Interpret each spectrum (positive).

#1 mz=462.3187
(311.2933 m/z, 999) <C20H39O2+ (C7H5NO3 lost)>
(312.2948 m/z, 256)
(83.0848 m/z, 176) <C6H11+>
(267.2679 m/z, 164) <C18H35O+ (C9H9NO4 lost)>
(133.0859 m/z, 127)
(81.0700 m/z, 100) <C6H9+>
(95.0872 m/z, 91)
(450.6791 m/z, 80)
(113.1354 m/z, 63)
(85.0998 m/z, 59)
Annotation: Ion formula probably C27H44NO5+. A better scan would help confirm this. Eluted at 477 s.
Candidates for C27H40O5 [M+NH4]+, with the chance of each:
0.07 Nummularogenin, CC1CCC2(OC1)OC1CC3C4CCC5CC(O)C(=O)CC5(C)C4CC(=O)C3(C)C1C2C
0.06 CC1CCC2(OC1)OC1CC3C4CCC5CC(O)CCC5(C)C4C(=O)C(=O)C3(C)C1C2C
0.05 Kammogenin, CC1CCC2(OC1)OC1CC3C4CC=C5CC(O)C(O)CC5(C)C4CC(=O)C3(C)C1C2C
0.03 CC1COC2(OC3CC4C5CCC6CC(O)CCC6(C)C5CC(=O)C4(C)C3C2C)C(=O)C1
0.79 something else

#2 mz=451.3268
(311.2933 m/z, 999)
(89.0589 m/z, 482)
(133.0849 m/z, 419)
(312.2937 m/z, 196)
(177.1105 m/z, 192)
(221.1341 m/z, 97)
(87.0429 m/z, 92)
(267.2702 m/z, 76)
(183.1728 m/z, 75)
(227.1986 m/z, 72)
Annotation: Fragments with one fitting formula: 89.0589 C4H9O2+, 87.0429 C4H7O2+. Possible markers: 89.0589 (polyethylene glycol unit). Eluted at 477 s.

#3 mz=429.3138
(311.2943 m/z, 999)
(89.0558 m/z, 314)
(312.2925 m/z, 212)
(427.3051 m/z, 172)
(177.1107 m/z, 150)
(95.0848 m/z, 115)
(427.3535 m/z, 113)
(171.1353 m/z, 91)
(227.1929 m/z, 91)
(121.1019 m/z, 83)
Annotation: Ion formula probably C26H41N2O3+. A better scan would help confirm this. Eluted at 477 s.

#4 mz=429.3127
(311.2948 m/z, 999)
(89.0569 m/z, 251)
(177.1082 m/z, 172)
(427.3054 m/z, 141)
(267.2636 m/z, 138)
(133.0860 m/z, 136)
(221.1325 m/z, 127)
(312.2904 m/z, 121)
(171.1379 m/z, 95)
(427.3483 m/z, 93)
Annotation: Ion formula probably C26H41N2O3+. A better scan would help confirm this. Eluted at 478 s.

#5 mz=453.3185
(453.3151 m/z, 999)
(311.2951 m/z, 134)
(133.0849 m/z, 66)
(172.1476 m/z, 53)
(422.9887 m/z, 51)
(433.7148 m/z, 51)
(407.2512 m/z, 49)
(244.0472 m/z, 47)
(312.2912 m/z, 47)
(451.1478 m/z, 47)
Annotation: Tentatively Sorbitan stearate, CCCCCCCCCCCCCCCCCC(=O)OCC(O)C1OCC(O)C1O or a related isomer (C24H46O6, [M+Na]+). Eluted at 482 s.

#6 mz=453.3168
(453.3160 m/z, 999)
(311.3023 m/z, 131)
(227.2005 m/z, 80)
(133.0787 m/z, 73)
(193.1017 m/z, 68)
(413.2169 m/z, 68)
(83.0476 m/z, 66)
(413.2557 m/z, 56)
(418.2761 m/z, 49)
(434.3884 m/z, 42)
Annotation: Ion formula probably C24H46NaO6+. A better scan would help confirm this. Eluted at 483 s.

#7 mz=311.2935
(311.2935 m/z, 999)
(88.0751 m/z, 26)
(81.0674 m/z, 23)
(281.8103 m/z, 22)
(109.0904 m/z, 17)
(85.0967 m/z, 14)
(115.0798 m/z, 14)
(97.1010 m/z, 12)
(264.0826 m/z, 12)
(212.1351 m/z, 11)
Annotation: Composition C20H39O2+; not identified further. A better scan would help confirm this. Eluted at 484 s.

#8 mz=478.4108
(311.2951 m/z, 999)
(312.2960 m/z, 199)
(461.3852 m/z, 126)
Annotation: Composition C26H56NO6+; not identified further. Much of the strong signal is not assigned to this ion. Eluted at 489 s.

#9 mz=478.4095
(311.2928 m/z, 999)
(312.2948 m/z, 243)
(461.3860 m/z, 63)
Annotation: Composition C26H56NO6+; not identified further. Much of the strong signal is not assigned to this ion. Eluted at 491 s.

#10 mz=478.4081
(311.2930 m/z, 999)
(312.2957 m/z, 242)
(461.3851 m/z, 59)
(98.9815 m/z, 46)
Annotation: Composition C26H56NO6+; not identified further. Much of the strong signal is not assigned to this ion. Eluted at 492 s.

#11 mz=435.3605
(98.9831 m/z, 999) <H4O4P+>
(311.2928 m/z, 625)
(433.2996 m/z, 83)
(178.9970 m/z, 81)
(417.3597 m/z, 65)
(312.2967 m/z, 55)
(213.0043 m/z, 42)
Annotation: Tentatively didodecyl hydrogen phosphate, CCCCCCCCCCCCOP(=O)(O)OCCCCCCCCCCCC or a related isomer (C24H51O4P, [M+H]+). Likely class: Organic phosphoric acids and derivatives. Eluted at 493 s.
Candidates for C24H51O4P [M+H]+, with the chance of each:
0.62 didodecyl hydrogen phosphate, CCCCCCCCCCCCOP(=O)(O)OCCCCCCCCCCCC
0.05 Tris(2-ethylhexyl)phosphate, CCCCC(CC)COP(=O)(OCC(CC)CCCC)OCC(CC)CCCC
0.33 something else

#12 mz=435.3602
(98.9832 m/z, 999) <H4O4P+>
(311.2917 m/z, 195)
(267.1671 m/z, 83)
(393.2047 m/z, 64)
(433.2974 m/z, 56)
(394.2194 m/z, 46)
(228.9992 m/z, 43)
Annotation: [M+H]+ of C24H51O4P; best candidate, uncertain: Tris(2-ethylhexyl)phosphate, CCCCC(CC)COP(=O)(OCC(CC)CCCC)OCC(CC)CCCC. Likely class: Organic phosphoric acids and derivatives. Eluted at 494 s.
Candidates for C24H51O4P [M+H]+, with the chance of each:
0.58 Tris(2-ethylhexyl)phosphate, CCCCC(CC)COP(=O)(OCC(CC)CCCC)OCC(CC)CCCC
0.06 didodecyl hydrogen phosphate, CCCCCCCCCCCCOP(=O)(O)OCCCCCCCCCCCC
0.36 something else

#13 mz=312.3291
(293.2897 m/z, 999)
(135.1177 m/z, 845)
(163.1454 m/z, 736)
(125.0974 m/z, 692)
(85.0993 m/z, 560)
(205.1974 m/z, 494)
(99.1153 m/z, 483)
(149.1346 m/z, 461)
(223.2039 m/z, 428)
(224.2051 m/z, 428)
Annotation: Unknown. Eluted at 494 s.

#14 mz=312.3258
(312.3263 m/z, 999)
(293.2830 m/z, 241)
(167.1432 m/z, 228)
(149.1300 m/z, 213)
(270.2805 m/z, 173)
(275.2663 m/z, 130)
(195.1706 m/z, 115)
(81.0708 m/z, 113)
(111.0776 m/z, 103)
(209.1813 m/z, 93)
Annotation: Ion formula probably C20H42NO+. A better scan would help confirm this. Eluted at 495 s.

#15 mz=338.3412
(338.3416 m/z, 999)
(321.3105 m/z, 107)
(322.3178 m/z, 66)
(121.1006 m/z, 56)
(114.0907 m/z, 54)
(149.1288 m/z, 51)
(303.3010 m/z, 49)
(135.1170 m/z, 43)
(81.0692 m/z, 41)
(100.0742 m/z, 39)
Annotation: Composition C22H44NO+; not identified further. Eluted at 500 s.

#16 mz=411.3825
(109.1001 m/z, 999) <C8H13+>
(110.1010 m/z, 229)
(127.1117 m/z, 70) <C8H15O+>
(163.1041 m/z, 70)
(81.0671 m/z, 68)
(95.0842 m/z, 65)
(396.1273 m/z, 63)
(156.1364 m/z, 60)
(341.3098 m/z, 60)
(283.2561 m/z, 55)
Annotation: Ion formula probably C26H51O3+. A better scan would help confirm this. Eluted at 501 s.
Candidates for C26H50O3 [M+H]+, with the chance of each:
0.09 4-(oxolan-2-yl)butan-2-yl octadecanoate, CCCCCCCCCCCCCCCCCC(=O)OC(C)CCC1CCCO1
0.05 octyl (Z,12R)-12-hydroxyoctadec-9-enoate, CCCCCCCCOC(=O)CCCCCCCC=CCC(O)CCCCCC
0.86 something else

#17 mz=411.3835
(109.1000 m/z, 999) <C8H13+>
(110.1077 m/z, 251)
(127.1133 m/z, 205)
(107.0881 m/z, 189)
(95.0853 m/z, 155) <C7H11+>
(411.3889 m/z, 152)
(137.1322 m/z, 105) <C10H17+>
(392.3997 m/z, 93)
(215.1086 m/z, 87)
(393.3748 m/z, 87)
Annotation: Ion C26H51O3+, likely [M+H]+ of C26H50O3; structure open. A better scan would help confirm this. Eluted at 503 s.
Candidates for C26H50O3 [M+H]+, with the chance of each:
0.12 4-(oxolan-2-yl)butan-2-yl octadecanoate, CCCCCCCCCCCCCCCCCC(=O)OC(C)CCC1CCCO1
0.04 octyl (Z,12R)-12-hydroxyoctadec-9-enoate, CCCCCCCCOC(=O)CCCCCCCC=CCC(O)CCCCCC
0.84 something else

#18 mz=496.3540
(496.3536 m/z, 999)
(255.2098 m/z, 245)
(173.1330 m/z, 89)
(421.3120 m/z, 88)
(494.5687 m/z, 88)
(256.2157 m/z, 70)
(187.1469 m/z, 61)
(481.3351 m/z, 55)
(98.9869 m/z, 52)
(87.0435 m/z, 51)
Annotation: Fragments with one fitting formula: 173.1330 C13H17+, 87.0435 C4H7O2+. Eluted at 503 s.

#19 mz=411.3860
(109.1006 m/z, 999) <C8H13+>
(110.1042 m/z, 170)
(81.0693 m/z, 80) <C6H9+>
(99.1163 m/z, 80) <C7H15+>
(102.0605 m/z, 80)
(171.1327 m/z, 72)
(233.1579 m/z, 72)
(330.1040 m/z, 58)
(393.1744 m/z, 53)
(267.2496 m/z, 48)
Annotation: Ion formula probably C26H51O3+. A better scan would help confirm this. Eluted at 504 s.

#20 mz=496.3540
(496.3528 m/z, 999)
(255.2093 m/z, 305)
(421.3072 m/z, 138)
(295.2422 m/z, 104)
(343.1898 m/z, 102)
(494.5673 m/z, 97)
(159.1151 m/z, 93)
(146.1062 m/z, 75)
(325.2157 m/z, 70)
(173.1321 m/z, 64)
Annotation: Fragments with one fitting formula: 173.1321 C13H17+. Eluted at 504 s.

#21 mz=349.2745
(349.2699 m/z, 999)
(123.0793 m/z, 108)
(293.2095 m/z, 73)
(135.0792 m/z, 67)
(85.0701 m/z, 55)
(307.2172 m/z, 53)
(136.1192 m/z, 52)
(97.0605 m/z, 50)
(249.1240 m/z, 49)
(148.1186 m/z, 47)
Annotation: Candidate ion formulas, none certain: C22H37O3+ (33% of fragment height). Eluted at 507 s.

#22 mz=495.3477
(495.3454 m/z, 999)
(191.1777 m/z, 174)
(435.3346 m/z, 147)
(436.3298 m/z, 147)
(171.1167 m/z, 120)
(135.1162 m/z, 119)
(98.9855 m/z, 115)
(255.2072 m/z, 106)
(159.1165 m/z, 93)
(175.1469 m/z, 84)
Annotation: Composition C32H47O4+; not identified further. A better scan would help confirm this. Eluted at 508 s.

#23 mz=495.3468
(495.3458 m/z, 999) <precursor>
(435.3257 m/z, 189) <C30H43O2+ (C2H4O2 lost)>
(191.1785 m/z, 80) <C14H23+>
(229.1918 m/z, 79)
(98.9834 m/z, 75)
(436.3272 m/z, 71)
(269.2248 m/z, 69) <C20H29+>
(255.2123 m/z, 67)
(173.1316 m/z, 63) <C13H17+>
(421.3153 m/z, 63)
Annotation: Ion formula probably C32H47O4+. Eluted at 509 s.

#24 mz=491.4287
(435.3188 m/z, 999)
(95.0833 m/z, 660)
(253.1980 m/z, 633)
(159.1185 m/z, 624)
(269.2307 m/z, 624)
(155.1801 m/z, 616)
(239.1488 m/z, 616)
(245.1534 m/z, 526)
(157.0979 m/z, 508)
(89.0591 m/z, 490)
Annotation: Composition C28H59O6+; not identified further. A better scan would help confirm this. Much of the strong signal is not assigned to this ion. Eluted at 509 s.

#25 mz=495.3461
(495.3459 m/z, 999) <precursor>
(435.3273 m/z, 188) <C30H43O2+ (C2H4O2 lost)>
(191.1794 m/z, 145) <C14H23+>
(269.2249 m/z, 136) <C20H29+>
(173.1315 m/z, 102) <C13H17+>
(229.1913 m/z, 67)
(119.0845 m/z, 66) <C9H11+>
(421.3074 m/z, 62) <C29H41O2+ (C3H6O2 lost)>
(159.1151 m/z, 58)
(189.1617 m/z, 58)
Annotation: Ion formula probably C32H47O4+. Eluted at 510 s.

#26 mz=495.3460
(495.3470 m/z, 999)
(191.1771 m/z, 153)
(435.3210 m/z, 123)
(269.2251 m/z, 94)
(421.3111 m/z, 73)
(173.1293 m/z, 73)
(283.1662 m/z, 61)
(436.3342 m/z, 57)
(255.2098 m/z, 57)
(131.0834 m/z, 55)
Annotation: Ion formula probably C32H47O4+. Eluted at 511 s.

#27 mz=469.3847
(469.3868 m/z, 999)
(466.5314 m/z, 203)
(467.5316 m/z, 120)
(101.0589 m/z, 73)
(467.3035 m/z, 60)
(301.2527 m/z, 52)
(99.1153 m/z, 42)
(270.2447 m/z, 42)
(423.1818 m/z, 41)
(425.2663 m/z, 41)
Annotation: Ion formula probably C26H54NaO5+. This ion alone may not settle the call. Eluted at 513 s.

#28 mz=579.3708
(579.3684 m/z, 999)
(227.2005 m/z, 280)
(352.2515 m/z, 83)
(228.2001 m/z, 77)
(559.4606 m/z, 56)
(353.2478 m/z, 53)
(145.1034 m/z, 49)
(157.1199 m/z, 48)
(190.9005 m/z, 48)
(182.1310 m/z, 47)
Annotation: Not annotated. Eluted at 514 s.

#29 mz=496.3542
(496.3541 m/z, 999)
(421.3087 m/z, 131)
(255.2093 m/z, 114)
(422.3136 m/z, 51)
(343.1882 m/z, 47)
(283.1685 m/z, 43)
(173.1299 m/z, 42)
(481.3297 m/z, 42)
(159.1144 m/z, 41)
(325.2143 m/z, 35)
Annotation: Unassigned. Eluted at 515 s.

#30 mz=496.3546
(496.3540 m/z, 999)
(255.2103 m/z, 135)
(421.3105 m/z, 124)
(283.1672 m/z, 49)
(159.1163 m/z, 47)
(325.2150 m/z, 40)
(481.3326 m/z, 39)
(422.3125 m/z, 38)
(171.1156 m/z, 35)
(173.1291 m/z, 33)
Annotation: Fragments with one fitting formula: 159.1163 C12H15+. Eluted at 516 s.

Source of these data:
Species: Homo sapiens
Acquired on: maXis impact HD
Run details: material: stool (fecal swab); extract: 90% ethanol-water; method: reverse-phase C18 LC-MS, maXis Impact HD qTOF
Project: American Gut Phase 1 - Metabolomics
